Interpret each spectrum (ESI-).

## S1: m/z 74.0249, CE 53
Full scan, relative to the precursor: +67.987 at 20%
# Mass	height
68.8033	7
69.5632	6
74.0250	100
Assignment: Ion formula probably C2H4NO2-. Possibly formed in the source. Observed at 11.9 min.

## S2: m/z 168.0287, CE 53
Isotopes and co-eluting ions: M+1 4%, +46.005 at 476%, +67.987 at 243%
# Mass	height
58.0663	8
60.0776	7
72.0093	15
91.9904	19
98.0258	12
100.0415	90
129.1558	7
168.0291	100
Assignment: Reads as salt cluster ion (C5H7NO4Na-). Observed at 11.5 min.

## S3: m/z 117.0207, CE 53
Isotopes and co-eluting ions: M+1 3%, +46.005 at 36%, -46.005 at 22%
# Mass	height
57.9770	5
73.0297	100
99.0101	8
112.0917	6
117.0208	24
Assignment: Ion formula probably C5HN4-. This ion alone may not settle the call. Observed at 11.5 min.

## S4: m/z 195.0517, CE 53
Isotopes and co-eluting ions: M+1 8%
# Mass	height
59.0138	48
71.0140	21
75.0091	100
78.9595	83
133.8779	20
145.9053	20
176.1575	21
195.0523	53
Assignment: Ion formula probably C6H11O7-. Class: Organooxygen compounds. Observed at 11.4 min.
Peak formulas, by exact mass: 195.0523 precursor | 75.0091 C2H3O3- | 71.0140 C3H3O2- | 59.0138 C2H3O2-

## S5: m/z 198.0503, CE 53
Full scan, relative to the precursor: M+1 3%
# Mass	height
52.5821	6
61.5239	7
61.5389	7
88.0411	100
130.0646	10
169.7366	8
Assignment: Ion formula probably C5H9N3NaO4-. This ion alone may not settle the call. Observed at 11.3 min.
Peak formulas, by exact mass: 88.0411 C3H6NO2-

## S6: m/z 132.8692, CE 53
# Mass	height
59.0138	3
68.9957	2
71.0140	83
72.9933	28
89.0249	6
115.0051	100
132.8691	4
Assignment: Unknown. The spectrum may be mixed. Observed at 11.4 min.

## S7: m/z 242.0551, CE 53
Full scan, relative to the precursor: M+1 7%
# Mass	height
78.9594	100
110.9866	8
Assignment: Ranked ion formulas (unconfirmed): C5H13N3O6P- 0.18. Observed at 11.3 min.

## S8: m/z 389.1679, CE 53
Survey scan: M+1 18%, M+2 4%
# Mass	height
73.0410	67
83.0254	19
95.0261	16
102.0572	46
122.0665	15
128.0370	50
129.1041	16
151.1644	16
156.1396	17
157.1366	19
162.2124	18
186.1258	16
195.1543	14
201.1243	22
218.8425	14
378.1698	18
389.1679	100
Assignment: Fragments with one fitting formula: 156.1396 C9H18NO-, 83.0254 C3H3N2O-, 73.0410 C2H5N2O-. Observed at 11.4 min.

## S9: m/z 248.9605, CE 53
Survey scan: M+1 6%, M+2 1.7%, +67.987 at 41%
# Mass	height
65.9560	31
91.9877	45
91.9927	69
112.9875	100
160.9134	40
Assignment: Likely inorganic or metal-containing ion. Observed at 11.9 min.

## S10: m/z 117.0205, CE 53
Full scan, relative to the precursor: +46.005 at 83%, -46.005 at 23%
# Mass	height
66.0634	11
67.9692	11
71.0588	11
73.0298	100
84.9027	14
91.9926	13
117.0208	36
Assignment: Neutral losses: CO2 to 73.0298. Fragments with one fitting formula: 73.0298 C3H5O2-. Observed at 11.8 min.

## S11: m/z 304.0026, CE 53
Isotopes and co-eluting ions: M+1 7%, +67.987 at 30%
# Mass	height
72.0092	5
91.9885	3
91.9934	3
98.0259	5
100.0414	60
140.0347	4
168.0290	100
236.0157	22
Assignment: Reads as salt cluster ion (C7H9NO8Na3-). Observed at 11.5 min.

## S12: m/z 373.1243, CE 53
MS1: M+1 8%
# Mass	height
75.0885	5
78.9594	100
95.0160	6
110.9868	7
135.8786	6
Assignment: No confident match or formula. Observed at 11.4 min.

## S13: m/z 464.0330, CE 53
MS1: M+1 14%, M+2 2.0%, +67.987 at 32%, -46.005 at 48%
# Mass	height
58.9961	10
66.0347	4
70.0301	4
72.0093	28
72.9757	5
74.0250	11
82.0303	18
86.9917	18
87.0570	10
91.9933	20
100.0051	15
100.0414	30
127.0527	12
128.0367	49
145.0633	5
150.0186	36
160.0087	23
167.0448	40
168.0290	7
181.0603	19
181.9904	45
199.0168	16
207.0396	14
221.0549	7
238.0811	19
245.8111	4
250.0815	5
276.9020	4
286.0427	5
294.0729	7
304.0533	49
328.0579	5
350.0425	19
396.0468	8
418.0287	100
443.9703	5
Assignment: Neutral losses: CH2O2 to 418.0287. Fragments with one fitting formula: 82.0303 C4H4NO-, 74.0250 C2H4NO2-, 72.0093 C2H2NO2-. Observed at 11.6 min.

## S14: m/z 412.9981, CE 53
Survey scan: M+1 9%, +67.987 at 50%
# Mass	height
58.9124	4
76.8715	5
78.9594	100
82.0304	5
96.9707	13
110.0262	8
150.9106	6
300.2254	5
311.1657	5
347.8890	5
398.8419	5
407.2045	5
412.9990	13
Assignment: Likely inorganic or metal-containing ion. Observed at 11.8 min.

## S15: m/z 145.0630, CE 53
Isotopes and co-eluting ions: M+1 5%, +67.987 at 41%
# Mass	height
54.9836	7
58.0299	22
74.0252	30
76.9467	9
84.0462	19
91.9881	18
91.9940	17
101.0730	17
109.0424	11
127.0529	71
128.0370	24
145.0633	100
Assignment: Ion C5H9N2O3-, likely [M-H]- of C5H10N2O3; structure open. Observed at 11.8 min.

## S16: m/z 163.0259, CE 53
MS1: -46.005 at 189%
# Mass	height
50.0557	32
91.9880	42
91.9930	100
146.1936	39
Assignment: Ion formula probably C6H3N4O2-. Much of the strong signal is not assigned to this ion. Observed at 11.4 min.

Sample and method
Organism or sample type: Mus musculus
Instrument: Thermo Q Exactive Orbitrap
Study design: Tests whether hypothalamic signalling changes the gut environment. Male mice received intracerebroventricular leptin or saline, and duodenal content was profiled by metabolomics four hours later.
Treatment: vehicle (saline)
Material: duodenum intestinal content
Time: 4 h after injection
This injection: chromatography: HILIC; Merck SeQuant ZIC-HILIC (150 x 2.1 mm, 5 µm); treatment group: Vehicle
Project: Rapid modulation of gut microbiota composition by hypothalamic circuits in mice
